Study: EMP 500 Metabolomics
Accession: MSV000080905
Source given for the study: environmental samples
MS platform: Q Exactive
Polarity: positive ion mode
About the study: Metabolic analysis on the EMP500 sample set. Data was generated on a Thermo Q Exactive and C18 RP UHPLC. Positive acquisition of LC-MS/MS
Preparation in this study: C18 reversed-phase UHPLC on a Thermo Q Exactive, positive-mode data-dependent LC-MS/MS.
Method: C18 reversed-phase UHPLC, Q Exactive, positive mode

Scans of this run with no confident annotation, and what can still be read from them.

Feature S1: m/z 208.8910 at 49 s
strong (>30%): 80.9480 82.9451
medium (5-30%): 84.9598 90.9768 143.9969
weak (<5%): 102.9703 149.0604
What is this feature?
Likely inorganic or metal-containing ion. Estimated probability 0.80.

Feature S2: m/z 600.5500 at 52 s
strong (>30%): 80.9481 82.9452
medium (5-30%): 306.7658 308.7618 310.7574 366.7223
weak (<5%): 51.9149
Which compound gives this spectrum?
Likely inorganic or metal-containing ion. Estimated probability 0.80.

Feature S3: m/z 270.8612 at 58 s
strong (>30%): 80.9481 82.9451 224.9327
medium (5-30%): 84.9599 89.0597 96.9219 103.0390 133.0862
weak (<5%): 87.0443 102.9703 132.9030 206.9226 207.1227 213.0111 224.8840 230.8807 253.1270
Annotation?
No confident formula. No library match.

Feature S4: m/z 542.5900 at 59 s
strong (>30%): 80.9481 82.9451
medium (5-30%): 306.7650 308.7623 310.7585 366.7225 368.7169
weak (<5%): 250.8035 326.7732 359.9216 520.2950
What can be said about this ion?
Likely inorganic or metal-containing ion. Estimated probability 0.80.

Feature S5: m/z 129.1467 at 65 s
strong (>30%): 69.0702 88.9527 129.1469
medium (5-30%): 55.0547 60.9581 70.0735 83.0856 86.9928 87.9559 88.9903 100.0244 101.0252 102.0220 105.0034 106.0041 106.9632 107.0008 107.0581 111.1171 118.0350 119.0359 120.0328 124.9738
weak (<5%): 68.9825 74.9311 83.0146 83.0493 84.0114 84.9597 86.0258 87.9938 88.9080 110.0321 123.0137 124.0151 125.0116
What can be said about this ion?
No confident formula. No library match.

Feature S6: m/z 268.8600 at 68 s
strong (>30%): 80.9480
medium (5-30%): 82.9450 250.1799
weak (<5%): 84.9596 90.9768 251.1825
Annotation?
Likely inorganic or metal-containing ion. Estimated probability 0.80.

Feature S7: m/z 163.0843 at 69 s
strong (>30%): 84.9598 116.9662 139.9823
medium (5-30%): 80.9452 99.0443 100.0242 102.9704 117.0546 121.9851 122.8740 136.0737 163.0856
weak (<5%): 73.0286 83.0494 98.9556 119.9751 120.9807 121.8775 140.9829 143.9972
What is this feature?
Fragments with one fitting formula: 117.0546 C5H9O3+. No confident formula. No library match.

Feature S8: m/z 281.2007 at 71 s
strong (>30%): 82.9450 91.0543 [C7H7+ (C12H18N2 lost)] 124.1123 [C8H14N+ (C11H11N lost)] 281.2010 [precursor]
medium (5-30%): 80.9480 84.9599 90.9766 125.1202 140.1073 155.1309 164.1073 164.9207 210.1286 [C15H16N+ (C4H9N lost)] 234.9618 238.1594 [C17H20N+ (C2H5N lost)] 240.9101
weak (<5%): 59.0610 148.1117 155.0573 216.9006 216.9505 222.8791 222.8997 239.1630 252.8846
Which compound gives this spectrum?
Likely formula C19H24N2 ([M+H]+, ion C19H25N2+). Estimated probability 0.85.
Ranked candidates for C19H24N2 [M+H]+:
- Histapyrrodine, c1ccc(CN(CCN2CCCC2)c2ccccc2)cc1 0.31
- 1,2-dehydroaspidospermidine, CCC12CCCN3CCC4(C(=Nc5ccccc54)CC1)C32 0.04
- other 0.65

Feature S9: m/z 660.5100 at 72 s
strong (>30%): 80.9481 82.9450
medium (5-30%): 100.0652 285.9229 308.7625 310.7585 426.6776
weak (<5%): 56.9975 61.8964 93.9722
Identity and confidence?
Likely inorganic or metal-containing ion. Estimated probability 0.80.

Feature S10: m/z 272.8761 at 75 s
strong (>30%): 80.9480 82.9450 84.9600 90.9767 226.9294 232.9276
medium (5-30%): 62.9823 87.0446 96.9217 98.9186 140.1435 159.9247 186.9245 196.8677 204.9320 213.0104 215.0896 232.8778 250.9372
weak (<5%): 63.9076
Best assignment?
Likely inorganic or metal-containing ion. Estimated probability 0.80.

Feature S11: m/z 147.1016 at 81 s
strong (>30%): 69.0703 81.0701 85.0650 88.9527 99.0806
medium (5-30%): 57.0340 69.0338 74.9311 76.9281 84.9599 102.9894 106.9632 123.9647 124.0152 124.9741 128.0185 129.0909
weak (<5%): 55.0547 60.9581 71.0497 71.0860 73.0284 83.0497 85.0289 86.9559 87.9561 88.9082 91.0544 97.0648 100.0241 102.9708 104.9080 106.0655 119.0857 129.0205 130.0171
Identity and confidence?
Fragments with one fitting formula: 99.0806 C6H11O+, 85.0650 C5H9O+, 81.0701 C6H9+, 69.0703 C5H9+, 57.0340 C3H5O+. No confident formula. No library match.

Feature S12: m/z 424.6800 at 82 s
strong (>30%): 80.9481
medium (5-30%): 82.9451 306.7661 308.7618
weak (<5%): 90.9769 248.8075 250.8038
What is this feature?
Likely inorganic or metal-containing ion. Estimated probability 0.80.

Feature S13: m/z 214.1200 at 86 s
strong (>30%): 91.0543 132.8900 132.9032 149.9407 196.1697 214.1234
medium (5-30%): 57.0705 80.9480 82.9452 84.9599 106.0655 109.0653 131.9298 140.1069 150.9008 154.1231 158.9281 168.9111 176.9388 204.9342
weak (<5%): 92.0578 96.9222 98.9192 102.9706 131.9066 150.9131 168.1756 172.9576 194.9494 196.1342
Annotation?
Fragments with one fitting formula: 109.0653 C7H9O+, 106.0655 C7H8N+, 91.0543 C7H7+, 57.0705 C4H9+. Often a marker: 91.0543 (benzyl or tropylium); isomers are possible. No confident formula. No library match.

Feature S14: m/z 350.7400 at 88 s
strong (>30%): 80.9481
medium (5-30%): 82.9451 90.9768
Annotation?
Likely inorganic or metal-containing ion. Estimated probability 0.65.

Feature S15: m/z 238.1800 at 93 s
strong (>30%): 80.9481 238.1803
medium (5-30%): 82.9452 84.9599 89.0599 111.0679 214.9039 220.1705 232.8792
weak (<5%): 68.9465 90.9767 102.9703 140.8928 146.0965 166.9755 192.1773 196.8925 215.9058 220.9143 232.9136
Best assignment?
Best ion formula, uncertain: C14H24NO2+. This ion alone may not settle the call.
